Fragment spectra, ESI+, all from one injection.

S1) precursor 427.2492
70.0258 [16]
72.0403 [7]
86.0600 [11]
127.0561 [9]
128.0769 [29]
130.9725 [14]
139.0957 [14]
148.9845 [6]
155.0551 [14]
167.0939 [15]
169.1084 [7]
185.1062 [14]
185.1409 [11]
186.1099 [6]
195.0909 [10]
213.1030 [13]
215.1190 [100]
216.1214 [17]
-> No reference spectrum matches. No formula scored well. By mass alone: 169.1084 C7H13N4O+, 86.0600 C4H8NO+. RT = 166 s

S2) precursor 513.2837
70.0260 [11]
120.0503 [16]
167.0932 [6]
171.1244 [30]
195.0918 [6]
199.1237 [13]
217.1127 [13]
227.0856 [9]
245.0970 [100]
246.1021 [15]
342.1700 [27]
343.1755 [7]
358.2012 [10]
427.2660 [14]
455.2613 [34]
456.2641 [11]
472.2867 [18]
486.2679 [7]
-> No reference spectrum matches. No formula scored well. By mass alone: 171.1244 C7H15N4O+, 167.0932 C7H11N4O+. RT = 195 s

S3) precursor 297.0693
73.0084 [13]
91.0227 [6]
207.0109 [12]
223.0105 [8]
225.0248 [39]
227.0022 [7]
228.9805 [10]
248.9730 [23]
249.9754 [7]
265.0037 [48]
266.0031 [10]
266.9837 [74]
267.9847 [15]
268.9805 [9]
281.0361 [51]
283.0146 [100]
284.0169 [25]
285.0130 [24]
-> Reads as metal adduct ion. A better scan would help confirm this. (p = 0.67). RT = 287 s

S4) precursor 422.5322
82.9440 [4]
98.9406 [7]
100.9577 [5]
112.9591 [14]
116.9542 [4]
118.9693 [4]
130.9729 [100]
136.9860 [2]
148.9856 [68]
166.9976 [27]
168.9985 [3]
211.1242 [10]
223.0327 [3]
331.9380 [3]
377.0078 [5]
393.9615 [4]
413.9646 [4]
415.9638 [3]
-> Reads as inorganic or metal-containing ion. (p = 0.80). RT = 97 s

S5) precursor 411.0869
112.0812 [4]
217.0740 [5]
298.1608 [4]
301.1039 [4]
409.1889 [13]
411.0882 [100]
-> Reads as inorganic or metal-containing ion. A better scan would help confirm this. (p = 0.78). RT = 320 s

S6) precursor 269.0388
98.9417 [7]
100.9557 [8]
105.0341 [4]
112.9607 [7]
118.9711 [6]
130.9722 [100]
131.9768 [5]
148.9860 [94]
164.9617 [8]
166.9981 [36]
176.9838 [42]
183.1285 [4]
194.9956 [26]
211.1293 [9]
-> Reads as inorganic or metal-containing ion. (p = 0.80). RT = 31 s

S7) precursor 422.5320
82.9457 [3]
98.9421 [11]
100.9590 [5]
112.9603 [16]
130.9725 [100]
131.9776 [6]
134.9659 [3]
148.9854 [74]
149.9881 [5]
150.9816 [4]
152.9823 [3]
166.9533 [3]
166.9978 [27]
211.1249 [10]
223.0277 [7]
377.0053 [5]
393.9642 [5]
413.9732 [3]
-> Reads as inorganic or metal-containing ion. (p = 0.80). RT = 131 s

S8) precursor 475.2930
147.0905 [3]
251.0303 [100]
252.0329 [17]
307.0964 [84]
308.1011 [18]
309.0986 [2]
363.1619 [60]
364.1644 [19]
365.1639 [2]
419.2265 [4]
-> Best ion formula, uncertain: C26H35N8O+. This ion alone may not settle the call. Some main peaks are unassigned, so the spectrum may be mixed. RT = 341 s

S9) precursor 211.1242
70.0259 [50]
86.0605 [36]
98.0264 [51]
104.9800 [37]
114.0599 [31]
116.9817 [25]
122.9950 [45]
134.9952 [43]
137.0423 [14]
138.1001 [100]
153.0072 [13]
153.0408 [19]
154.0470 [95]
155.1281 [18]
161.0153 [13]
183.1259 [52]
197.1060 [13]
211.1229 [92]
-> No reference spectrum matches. No formula scored well. RT = 3 s

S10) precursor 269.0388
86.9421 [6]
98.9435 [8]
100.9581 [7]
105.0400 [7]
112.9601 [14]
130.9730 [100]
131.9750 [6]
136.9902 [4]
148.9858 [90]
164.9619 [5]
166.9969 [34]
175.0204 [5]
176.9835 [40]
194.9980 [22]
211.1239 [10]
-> Reads as inorganic or metal-containing ion. (p = 0.80). RT = 75 s

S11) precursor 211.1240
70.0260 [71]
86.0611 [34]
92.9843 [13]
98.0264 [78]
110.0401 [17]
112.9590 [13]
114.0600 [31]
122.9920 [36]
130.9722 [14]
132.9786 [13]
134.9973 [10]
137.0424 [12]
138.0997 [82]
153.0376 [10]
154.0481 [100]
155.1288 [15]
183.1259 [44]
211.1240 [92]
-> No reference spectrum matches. No formula scored well. RT = 192 s

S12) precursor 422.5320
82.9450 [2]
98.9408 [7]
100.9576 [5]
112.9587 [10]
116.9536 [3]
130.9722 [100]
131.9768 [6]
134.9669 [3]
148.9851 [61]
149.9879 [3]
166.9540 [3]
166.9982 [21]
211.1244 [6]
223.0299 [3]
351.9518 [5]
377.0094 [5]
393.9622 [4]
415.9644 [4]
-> Reads as inorganic or metal-containing ion. (p = 0.80). RT = 55 s

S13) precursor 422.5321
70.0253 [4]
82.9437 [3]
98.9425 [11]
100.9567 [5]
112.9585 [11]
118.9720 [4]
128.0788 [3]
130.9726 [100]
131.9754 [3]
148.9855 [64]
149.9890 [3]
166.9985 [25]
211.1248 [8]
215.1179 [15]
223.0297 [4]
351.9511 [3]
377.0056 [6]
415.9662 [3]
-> Reads as inorganic or metal-containing ion. (p = 0.80). RT = 169 s

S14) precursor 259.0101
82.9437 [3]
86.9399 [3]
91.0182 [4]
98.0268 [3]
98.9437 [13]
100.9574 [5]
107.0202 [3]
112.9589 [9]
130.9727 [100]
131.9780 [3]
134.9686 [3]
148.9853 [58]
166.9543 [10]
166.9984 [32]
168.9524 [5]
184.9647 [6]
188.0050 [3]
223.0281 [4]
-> Reads as inorganic or metal-containing ion. A better scan would help confirm this. (p = 0.67). RT = 250 s

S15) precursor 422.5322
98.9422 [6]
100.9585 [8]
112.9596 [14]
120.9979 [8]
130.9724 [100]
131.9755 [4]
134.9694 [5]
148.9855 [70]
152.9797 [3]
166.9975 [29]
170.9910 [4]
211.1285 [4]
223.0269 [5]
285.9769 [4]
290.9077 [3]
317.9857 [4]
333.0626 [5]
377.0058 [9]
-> Reads as inorganic or metal-containing ion. (p = 0.80). RT = 277 s

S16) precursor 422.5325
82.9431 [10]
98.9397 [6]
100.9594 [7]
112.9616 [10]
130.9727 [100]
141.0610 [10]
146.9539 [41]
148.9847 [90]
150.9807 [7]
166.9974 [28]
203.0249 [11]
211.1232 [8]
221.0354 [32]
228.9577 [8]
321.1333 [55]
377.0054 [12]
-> Reads as inorganic or metal-containing ion. A better scan would help confirm this. (p = 0.78). RT = 314 s

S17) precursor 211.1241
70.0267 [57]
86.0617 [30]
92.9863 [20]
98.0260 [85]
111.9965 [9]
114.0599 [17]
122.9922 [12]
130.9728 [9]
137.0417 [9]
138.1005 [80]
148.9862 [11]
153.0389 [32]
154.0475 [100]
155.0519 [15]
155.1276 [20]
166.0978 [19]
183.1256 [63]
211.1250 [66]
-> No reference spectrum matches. No formula scored well. RT = 263 s

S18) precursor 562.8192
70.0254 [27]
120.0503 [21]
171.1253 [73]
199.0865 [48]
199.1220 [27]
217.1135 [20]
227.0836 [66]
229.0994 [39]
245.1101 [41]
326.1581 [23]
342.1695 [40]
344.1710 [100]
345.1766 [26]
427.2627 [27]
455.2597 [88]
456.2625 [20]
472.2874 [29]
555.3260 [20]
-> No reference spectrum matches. No formula scored well. RT = 203 s

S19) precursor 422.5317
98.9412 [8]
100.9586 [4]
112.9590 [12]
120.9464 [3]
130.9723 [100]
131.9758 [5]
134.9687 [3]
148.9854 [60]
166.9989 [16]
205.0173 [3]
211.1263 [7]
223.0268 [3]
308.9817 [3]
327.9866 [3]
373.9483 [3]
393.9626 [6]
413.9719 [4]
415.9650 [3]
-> Reads as inorganic or metal-containing ion. (p = 0.80). RT = 246 s

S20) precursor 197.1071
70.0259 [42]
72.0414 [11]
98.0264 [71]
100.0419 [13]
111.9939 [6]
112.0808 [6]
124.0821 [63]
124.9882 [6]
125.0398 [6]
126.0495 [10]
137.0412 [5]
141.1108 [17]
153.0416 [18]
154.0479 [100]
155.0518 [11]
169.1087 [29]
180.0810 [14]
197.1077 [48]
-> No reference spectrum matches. No formula scored well. Precursor loses NH3 to 180.0810. RT = 303 s

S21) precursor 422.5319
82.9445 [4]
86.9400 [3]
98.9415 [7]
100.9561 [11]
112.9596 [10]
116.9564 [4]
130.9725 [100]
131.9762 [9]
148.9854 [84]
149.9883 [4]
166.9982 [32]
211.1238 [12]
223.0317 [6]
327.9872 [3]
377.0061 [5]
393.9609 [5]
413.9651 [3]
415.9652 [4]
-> Reads as inorganic or metal-containing ion. (p = 0.80). RT = 12 s

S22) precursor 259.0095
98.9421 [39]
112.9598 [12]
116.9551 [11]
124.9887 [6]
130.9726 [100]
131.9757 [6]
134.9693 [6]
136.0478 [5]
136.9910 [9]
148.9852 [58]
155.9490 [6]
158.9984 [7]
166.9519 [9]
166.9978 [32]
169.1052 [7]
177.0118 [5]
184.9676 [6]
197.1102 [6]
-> Reads as inorganic or metal-containing ion. (p = 0.80). RT = 18 s

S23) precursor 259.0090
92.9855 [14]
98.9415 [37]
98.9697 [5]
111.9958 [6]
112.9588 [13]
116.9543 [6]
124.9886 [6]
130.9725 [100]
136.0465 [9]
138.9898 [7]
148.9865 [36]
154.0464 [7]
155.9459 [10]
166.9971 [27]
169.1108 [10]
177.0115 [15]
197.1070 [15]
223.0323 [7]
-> Reads as inorganic or metal-containing ion. (p = 0.80). RT = 106 s

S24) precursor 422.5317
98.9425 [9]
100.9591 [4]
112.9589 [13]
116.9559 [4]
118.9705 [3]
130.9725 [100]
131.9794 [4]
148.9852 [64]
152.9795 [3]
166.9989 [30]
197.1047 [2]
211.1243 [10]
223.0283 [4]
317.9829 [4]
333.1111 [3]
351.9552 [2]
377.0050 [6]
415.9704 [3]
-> Reads as inorganic or metal-containing ion. (p = 0.80). RT = 203 s

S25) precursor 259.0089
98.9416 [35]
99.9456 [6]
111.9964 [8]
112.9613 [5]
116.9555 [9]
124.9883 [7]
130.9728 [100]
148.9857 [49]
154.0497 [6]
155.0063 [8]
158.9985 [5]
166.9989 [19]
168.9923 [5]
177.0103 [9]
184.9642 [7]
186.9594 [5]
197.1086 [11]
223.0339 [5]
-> Reads as inorganic or metal-containing ion. (p = 0.80). RT = 142 s

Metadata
Acquired on: impact HD
Study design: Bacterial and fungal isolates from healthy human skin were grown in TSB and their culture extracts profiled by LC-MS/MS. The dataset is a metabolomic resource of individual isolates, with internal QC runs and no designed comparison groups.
Run type: pooled QC
Project: Human Skin Microbiome Isolates
